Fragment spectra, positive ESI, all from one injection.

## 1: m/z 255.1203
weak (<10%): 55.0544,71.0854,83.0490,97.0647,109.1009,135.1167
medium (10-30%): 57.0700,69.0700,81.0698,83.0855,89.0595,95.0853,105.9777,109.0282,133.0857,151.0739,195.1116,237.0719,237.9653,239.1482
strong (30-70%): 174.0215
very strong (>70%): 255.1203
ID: Tentative composition C11H20NaO5+. This spectrum alone may not be enough to confirm it. It comes off at 45 s.
Peaks: 255.1203: C11H20NaO5+ (precursor); 135.1167: C10H15+ (loss of CH5NaO5); 133.0857: C6H13O3+ (loss of C5H7NaO2); 109.1009: C8H13+ (loss of C3H7NaO5); 109.0282: C6H5O2+ (loss of C5H15NaO3); 97.0647: C6H9O+ (loss of C5H11NaO4); 95.0853: C7H11+ (loss of C4H9NaO5); 89.0595: C4H9O2+ (loss of C7H11NaO3); 83.0855: C6H11+ (loss of C5H9NaO5); 83.0490: C5H7O+ (loss of C6H13NaO4); 81.0698: C6H9+ (loss of C5H11NaO5); 71.0854: C5H11+ (loss of C6H9NaO5); 69.0700: C5H9+ (loss of C6H11NaO5); 57.0700: C4H9+ (loss of C7H11NaO5); 55.0544: C4H7+

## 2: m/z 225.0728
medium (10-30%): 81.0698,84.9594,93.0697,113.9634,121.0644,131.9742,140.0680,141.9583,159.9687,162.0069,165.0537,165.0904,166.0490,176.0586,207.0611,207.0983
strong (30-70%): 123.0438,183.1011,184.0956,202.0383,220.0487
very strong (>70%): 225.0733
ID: The ion is C9H14NaO5+. This ion alone may not settle the call. It comes off at 46 s.

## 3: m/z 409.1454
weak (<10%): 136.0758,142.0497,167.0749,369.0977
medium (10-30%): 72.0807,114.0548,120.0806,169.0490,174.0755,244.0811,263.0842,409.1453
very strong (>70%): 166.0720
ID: Small ions: 166.0720 C6H8N5O+, 142.0497 C6H8NO3+, 120.0806 C8H10N+, 114.0548 C5H8NO2+, 72.0807 C4H10N+. Possible markers: 120.0806 (phenylalanine immonium). Tentative formulas, best first: C16H21N6O7+ (score 0.26, explains 87%). It comes off at 47 s.

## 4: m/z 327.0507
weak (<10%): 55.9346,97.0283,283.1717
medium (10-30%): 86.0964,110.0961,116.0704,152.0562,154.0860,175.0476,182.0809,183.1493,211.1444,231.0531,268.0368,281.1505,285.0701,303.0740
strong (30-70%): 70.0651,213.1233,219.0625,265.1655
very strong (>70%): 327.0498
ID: Small ions: 116.0704 C5H10NO2+, 110.0961 C7H12N+, 97.0283 C5H5O2+, 86.0964 C5H12N+, 70.0651 C4H8N+. Possible markers: 86.0964 (leucine or isoleucine immonium), 70.0651 (proline immonium). It comes off at 47 s.

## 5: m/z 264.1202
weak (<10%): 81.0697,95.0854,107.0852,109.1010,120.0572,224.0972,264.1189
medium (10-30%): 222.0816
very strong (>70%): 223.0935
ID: Tentative composition C12H19NNaO4+. It comes off at 48 s.
Peaks: 264.1189: C12H19NNaO4+ (precursor); 223.0935: C10H16NaO4+ (loss of C2H3N); 109.1010: C8H13+ (loss of C4H6NNaO4); 107.0852: C8H11+ (loss of C4H8NNaO4); 95.0854: C7H11+ (loss of C5H8NNaO4); 81.0697: C6H9+ (loss of C6H10NNaO4)

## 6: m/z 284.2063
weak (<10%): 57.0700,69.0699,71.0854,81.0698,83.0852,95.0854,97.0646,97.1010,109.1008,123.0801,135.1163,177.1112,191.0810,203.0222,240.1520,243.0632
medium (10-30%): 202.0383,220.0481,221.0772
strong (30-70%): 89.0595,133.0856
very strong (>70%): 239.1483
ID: C12H30NO6+; most likely C12H26O6 as [M+NH4]+. No structure assigned. Class: Organooxygen compounds. This scan alone may not settle the call. It comes off at 48 s.
Structure candidates for C12H26O6 [M+NH4]+, most likely first: 3,6,9,12,15-Pentaoxaheptadecan-1-ol, CCOCCOCCOCCOCCOCCO, p=49%; other, p=51%
Peaks: 239.1483: C10H23O6+ (loss of C2H7N); 135.1163: C10H15+ (loss of C2H15NO6); 133.0856: C6H13O3+ (loss of C6H17NO3); 123.0801: C8H11O+ (loss of C4H19NO5); 109.1008: C8H13+ (loss of C4H17NO6); 97.1010: C7H13+ (loss of C5H17NO6); 97.0646: C6H9O+ (loss of C6H21NO5); 95.0854: C7H11+ (loss of C5H19NO6); 89.0595: C4H9O2+ (loss of C8H21NO4); 83.0852: C6H11+; 81.0698: C6H9+; 71.0854: C5H11+; 69.0699: C5H9+; 57.0700: C4H9+

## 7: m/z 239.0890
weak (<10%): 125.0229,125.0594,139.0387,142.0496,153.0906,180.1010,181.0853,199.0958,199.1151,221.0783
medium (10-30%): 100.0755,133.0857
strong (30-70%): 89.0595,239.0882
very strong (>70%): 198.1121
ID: Tentative composition C10H16NaO5+. This ion alone may not settle the call. Some main peaks are unassigned, so the spectrum may be mixed. It comes off at 49 s.

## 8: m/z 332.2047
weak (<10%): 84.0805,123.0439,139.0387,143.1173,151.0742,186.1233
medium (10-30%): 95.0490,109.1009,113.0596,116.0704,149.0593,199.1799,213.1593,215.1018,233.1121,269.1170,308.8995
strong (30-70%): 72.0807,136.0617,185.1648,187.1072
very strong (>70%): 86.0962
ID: Tentative composition C16H30NO6+. This scan alone may not settle the call. It comes off at 50 s.
Peaks: 151.0742: C9H11O2+ (loss of C7H19NO4); 149.0593: C9H9O2+ (loss of C7H21NO4); 139.0387: C7H7O3+ (loss of C9H23NO3); 123.0439: C7H7O2+; 113.0596: C6H9O2+; 109.1009: C8H13+; 95.0490: C6H7O+

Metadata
Acquired on: Q Exactive
This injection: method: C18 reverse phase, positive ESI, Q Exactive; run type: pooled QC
Title: Chemical and Genetic Fungal Diversity
Tags: LCMS, ALTERNARIA
